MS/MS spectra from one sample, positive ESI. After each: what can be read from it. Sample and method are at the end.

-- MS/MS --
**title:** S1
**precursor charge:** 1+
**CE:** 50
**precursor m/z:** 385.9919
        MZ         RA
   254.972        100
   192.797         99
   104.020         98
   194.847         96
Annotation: Likely inorganic or metal-containing ion. Elutes at 11.4 min.

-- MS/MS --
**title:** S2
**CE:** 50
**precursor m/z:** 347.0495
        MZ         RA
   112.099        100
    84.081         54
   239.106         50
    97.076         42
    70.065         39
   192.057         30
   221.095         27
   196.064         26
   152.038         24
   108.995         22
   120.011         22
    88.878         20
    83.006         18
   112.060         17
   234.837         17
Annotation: Fragments with one fitting formula: 97.076 C5H9N2+, 84.081 C5H10N+, 70.065 C4H8N+. Commonly read as 84.081 (lysine or pipecolate immonium), 70.065 (proline immonium), though other structures fit. The spectrum may be mixed. Elutes at 11.3 min.

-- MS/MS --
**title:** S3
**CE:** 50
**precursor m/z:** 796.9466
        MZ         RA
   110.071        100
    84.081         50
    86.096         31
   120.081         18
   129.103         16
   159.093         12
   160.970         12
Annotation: Fragments with one fitting formula: 110.071 C5H8N3+, 86.096 C5H12N+, 84.081 C5H10N+. Commonly read as 110.071 (histidine immonium), 86.096 (leucine or isoleucine immonium), 84.081 (lysine or pipecolate immonium), though other structures fit. The spectrum may be mixed. Elutes at 11.7 min.

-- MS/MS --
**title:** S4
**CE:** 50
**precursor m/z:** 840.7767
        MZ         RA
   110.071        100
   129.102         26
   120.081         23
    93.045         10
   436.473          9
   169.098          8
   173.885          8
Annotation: Fragments with one fitting formula: 129.102 C6H13N2O+, 120.081 C8H10N+, 110.071 C5H8N3+, 93.045 C5H5N2+. Commonly read as 120.081 (phenylalanine immonium), 110.071 (histidine immonium), though other structures fit. Elutes at 12.3 min.

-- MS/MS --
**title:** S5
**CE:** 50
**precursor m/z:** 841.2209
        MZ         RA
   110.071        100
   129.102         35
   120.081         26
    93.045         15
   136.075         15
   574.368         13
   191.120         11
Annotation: Fragments with one fitting formula: 136.075 C8H10NO+, 129.102 C6H13N2O+, 120.081 C8H10N+, 110.071 C5H8N3+, 93.045 C5H5N2+. Commonly read as 136.075 (tyrosine immonium), 120.081 (phenylalanine immonium), 110.071 (histidine immonium), though other structures fit. The spectrum may be mixed. Elutes at 11.2 min.

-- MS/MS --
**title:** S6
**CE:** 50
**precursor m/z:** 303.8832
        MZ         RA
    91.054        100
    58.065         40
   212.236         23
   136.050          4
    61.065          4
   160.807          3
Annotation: Fragments with one fitting formula: 91.054 C7H7+, 58.065 C3H8N+. Commonly read as 91.054 (benzyl or tropylium), though other structures fit. The spectrum may be mixed. Elutes at 10.8 min.

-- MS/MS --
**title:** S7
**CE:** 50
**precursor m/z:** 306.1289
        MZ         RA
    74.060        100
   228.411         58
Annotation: Likely formula C11H19N3O7 ([M+H]+, ion C11H20N3O7+). This scan alone may not settle the call. Elutes at 12.2 min.

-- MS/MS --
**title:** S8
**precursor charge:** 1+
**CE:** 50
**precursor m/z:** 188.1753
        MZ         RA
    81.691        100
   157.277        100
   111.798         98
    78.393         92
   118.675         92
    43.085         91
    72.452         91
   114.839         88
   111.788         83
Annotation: Ion formula probably C9H22N3O+. This scan alone may not settle the call. Much of the strong signal is not assigned to this ion. Elutes at 11.4 min.

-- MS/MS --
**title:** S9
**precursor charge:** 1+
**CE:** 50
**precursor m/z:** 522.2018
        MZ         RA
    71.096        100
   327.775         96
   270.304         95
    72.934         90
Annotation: Ion formula probably C18H36NO16+. Much of the strong signal is not assigned to this ion. Elutes at 12.4 min.

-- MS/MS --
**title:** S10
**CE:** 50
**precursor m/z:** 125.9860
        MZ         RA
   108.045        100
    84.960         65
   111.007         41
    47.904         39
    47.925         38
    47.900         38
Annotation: Likely inorganic or metal-containing ion. Elutes at 12.4 min.

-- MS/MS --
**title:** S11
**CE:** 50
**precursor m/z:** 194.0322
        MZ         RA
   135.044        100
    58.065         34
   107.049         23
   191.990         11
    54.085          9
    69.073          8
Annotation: Ion formula probably C6H9KN3O2+. This ion alone may not settle the call. The spectrum may be mixed. Elutes at 12.1 min.

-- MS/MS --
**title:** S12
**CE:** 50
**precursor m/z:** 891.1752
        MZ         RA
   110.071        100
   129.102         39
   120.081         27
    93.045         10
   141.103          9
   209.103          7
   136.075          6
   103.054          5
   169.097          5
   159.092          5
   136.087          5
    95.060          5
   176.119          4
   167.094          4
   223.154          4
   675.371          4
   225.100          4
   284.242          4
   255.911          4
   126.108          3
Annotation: Fragments with one fitting formula: 141.103 C7H13N2O+, 129.102 C6H13N2O+, 120.081 C8H10N+, 110.071 C5H8N3+, 93.045 C5H5N2+. Commonly read as 120.081 (phenylalanine immonium), 110.071 (histidine immonium), though other structures fit. The spectrum may be mixed. Elutes at 12.4 min.

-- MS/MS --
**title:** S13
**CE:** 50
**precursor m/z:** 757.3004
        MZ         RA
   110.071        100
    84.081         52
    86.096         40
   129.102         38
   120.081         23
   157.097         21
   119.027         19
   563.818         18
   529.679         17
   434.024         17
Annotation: Fragments with one fitting formula: 129.102 C6H13N2O+, 120.081 C8H10N+, 110.071 C5H8N3+, 86.096 C5H12N+, 84.081 C5H10N+. Commonly read as 120.081 (phenylalanine immonium), 110.071 (histidine immonium), 86.096 (leucine or isoleucine immonium), though other structures fit. The spectrum may be mixed. Elutes at 12.5 min.

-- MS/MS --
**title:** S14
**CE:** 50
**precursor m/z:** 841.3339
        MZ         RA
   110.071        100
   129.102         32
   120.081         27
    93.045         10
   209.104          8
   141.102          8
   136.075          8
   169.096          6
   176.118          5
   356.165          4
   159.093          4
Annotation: Fragments with one fitting formula: 141.102 C7H13N2O+, 129.102 C6H13N2O+, 120.081 C8H10N+, 110.071 C5H8N3+, 93.045 C5H5N2+. Commonly read as 120.081 (phenylalanine immonium), 110.071 (histidine immonium), though other structures fit. The spectrum may be mixed. Elutes at 12.3 min.

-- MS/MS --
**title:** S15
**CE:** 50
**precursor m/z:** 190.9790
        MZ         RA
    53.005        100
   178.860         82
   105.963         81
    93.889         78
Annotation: Likely inorganic or metal-containing ion. Elutes at 12.6 min.

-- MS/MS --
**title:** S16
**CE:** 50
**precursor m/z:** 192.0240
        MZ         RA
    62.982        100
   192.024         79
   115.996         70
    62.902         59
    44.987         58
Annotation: Likely inorganic or metal-containing ion. Elutes at 11.0 min.

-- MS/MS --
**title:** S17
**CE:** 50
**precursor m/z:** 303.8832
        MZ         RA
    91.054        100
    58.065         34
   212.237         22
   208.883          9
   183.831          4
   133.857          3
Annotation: Fragments with one fitting formula: 91.054 C7H7+, 58.065 C3H8N+. Commonly read as 91.054 (benzyl or tropylium), though other structures fit. The spectrum may be mixed. Elutes at 11.8 min.

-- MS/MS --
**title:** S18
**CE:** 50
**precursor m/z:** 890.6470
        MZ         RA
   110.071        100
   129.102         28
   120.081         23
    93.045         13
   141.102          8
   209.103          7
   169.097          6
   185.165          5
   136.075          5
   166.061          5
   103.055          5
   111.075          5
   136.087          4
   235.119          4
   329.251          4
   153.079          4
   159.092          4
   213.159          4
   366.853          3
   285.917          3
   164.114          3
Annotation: Fragments with one fitting formula: 141.102 C7H13N2O+, 129.102 C6H13N2O+, 120.081 C8H10N+, 110.071 C5H8N3+, 93.045 C5H5N2+. Commonly read as 120.081 (phenylalanine immonium), 110.071 (histidine immonium), though other structures fit. The spectrum may be mixed. Elutes at 12.1 min.

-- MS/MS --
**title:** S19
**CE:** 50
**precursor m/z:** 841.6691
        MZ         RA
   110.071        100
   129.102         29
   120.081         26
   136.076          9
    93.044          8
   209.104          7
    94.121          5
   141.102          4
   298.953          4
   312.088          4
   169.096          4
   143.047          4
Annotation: Fragments with one fitting formula: 136.076 C8H10NO+, 129.102 C6H13N2O+, 120.081 C8H10N+, 110.071 C5H8N3+, 93.044 C5H5N2+. Commonly read as 120.081 (phenylalanine immonium), 110.071 (histidine immonium), though other structures fit. The spectrum may be mixed. Elutes at 12.2 min.

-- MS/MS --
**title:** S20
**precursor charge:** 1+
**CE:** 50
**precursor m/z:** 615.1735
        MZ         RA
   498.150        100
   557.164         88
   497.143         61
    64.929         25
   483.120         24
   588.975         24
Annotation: Not annotated. Elutes at 11.3 min.

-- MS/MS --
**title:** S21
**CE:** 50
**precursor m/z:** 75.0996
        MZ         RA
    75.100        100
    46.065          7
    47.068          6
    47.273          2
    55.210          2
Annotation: Composition C4H12N+; not identified further. What was isolated is the M+1 isotope of that ion. Elutes at 11.9 min.

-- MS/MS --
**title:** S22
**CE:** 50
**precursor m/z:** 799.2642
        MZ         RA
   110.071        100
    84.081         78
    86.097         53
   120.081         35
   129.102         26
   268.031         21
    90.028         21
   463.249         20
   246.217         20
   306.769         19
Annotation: Fragments with one fitting formula: 129.102 C6H13N2O+, 120.081 C8H10N+, 110.071 C5H8N3+, 86.097 C5H12N+, 84.081 C5H10N+. Commonly read as 120.081 (phenylalanine immonium), 110.071 (histidine immonium), 86.097 (leucine or isoleucine immonium), though other structures fit. The spectrum may be mixed. Elutes at 12.6 min.

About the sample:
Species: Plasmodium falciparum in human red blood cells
Acquired on: Thermo Orbitrap Exploris 240
Sample: time: 12 h; dose: 41 µM; material: red blood cells; health: infected; strain: PfD7-GFP; chromatography: HILIC; Atlantis Premier BEH Z-HILIC (100 x 2.1mm, 1.7um)
Data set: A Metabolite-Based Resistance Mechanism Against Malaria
